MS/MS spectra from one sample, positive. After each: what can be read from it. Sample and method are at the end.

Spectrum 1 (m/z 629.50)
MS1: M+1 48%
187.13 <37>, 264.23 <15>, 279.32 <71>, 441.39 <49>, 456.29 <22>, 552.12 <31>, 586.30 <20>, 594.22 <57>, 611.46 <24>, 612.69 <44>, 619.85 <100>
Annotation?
Ion formula probably C36H69O8+. This ion alone may not settle the call. Retention 78.0 min. Energy setting: 35.

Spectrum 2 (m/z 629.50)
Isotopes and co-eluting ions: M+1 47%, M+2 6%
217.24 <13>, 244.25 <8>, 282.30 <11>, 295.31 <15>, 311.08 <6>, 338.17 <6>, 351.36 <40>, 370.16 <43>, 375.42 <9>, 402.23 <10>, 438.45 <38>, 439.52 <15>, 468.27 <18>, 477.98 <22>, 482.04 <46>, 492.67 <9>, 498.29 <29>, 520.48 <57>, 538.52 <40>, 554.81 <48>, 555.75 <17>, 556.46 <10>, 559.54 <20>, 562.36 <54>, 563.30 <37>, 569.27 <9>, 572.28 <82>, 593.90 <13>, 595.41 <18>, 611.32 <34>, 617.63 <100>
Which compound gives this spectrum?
Ion formula probably C36H69O8+. This ion alone may not settle the call. Retention 78.0 min. Energy setting: 35.

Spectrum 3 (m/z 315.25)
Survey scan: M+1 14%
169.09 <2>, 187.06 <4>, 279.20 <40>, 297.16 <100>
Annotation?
Ion formula probably C18H35O4+. This scan alone may not settle the call. Retention 78.1 min. Energy setting: 35.

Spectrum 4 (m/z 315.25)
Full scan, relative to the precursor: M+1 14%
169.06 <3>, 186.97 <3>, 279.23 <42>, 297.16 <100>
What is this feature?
Ion formula probably C18H35O4+. This scan alone may not settle the call. Retention 78.1 min. Energy setting: 35.

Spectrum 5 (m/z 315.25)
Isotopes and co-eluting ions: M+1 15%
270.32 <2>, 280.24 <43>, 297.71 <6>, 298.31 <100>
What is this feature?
Ion formula probably C18H35O4+. This scan alone may not settle the call. Retention 78.2 min. Energy setting: 35.

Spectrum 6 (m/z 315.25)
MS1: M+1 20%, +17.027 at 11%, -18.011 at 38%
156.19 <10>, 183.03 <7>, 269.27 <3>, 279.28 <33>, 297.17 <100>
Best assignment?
Ion formula probably C18H35O4+. This ion alone may not settle the call. Retention 78.6 min. Energy setting: 35.

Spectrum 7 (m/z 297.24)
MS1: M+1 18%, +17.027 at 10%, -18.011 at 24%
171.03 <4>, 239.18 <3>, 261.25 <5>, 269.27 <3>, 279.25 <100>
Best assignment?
Ion formula probably C18H33O3+. This scan alone may not settle the call. Retention 78.9 min. Energy setting: 35.

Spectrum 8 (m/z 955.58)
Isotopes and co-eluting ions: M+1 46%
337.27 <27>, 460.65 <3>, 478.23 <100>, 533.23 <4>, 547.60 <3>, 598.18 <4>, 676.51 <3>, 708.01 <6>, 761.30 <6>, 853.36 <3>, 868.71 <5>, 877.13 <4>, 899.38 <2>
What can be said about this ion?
Tentatively the lipid LPE 18:2 (C23H44NO7P, [2M+H]+). This ion alone may not settle the call. Confidence 0.57. Retention 79.4 min. Energy setting: 35.

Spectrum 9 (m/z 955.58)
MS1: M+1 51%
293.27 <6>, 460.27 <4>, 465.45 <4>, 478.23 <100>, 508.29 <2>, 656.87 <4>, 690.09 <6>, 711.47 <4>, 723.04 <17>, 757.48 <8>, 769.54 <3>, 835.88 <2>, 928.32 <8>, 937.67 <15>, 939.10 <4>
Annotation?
Tentatively the lipid LPE 18:2 (C23H44NO7P, [2M+H]+). This ion alone may not settle the call. Confidence 0.61. Retention 79.4 min. Energy setting: 35.

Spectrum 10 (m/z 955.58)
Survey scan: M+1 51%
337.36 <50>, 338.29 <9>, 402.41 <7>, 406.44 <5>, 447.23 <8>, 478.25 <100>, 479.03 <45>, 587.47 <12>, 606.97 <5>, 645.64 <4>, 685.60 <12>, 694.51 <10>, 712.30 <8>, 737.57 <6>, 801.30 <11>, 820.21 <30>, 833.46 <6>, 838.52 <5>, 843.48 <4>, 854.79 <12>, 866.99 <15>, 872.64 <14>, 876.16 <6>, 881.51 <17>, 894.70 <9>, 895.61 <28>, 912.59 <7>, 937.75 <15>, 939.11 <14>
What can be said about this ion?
Ion formula probably C46H89N2O14P2+. This ion alone may not settle the call. Retention 79.4 min. Energy setting: 35.

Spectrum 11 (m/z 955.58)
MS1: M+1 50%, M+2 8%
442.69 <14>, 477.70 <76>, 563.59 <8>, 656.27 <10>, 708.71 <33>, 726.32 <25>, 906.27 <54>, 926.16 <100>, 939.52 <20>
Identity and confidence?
Ion formula probably C46H89N2O14P2+. This ion alone may not settle the call. Retention 79.5 min. Energy setting: 35.

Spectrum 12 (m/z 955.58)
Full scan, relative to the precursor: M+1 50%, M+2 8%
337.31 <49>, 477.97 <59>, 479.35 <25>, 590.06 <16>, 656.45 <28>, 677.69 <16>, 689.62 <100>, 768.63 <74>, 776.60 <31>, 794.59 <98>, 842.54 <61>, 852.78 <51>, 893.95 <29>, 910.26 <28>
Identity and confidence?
Tentatively the lipid LPE 18:2 (C23H44NO7P, [2M+H]+). This ion alone may not settle the call. Confidence 0.53. Retention 79.5 min. Energy setting: 35.

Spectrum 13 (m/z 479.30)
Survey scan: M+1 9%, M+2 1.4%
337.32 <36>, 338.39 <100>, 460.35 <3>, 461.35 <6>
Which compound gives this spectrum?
Ion formula probably C23H45NO7P+. What was isolated is the M+1 isotope of that ion. Retention 79.5 min. Energy setting: 35.

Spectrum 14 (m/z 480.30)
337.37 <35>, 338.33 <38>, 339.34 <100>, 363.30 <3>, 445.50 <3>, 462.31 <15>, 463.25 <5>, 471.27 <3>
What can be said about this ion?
Ion formula probably C23H45NO7P+. What was isolated is the M+2 isotope of that ion. The spectrum may be mixed. Retention 79.5 min. Energy setting: 35.

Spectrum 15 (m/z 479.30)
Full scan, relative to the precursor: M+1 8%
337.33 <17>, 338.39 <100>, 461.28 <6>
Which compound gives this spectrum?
Ion formula probably C23H45NO7P+. What was isolated is the M+1 isotope of that ion. Retention 79.5 min. Energy setting: 35.

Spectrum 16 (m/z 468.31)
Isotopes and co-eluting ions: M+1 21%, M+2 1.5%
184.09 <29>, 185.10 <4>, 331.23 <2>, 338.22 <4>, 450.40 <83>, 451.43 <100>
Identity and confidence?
Ion formula probably C22H47NO7P+. This scan alone may not settle the call. Retention 79.9 min. Energy setting: 35.

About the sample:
Listed for the study as a whole: food metagenome, blank sample
Mass spectrometer: LTQ-FT (Thermo Fisher Scientific)
Sample: organism: food metagenome; food: Natto
Project: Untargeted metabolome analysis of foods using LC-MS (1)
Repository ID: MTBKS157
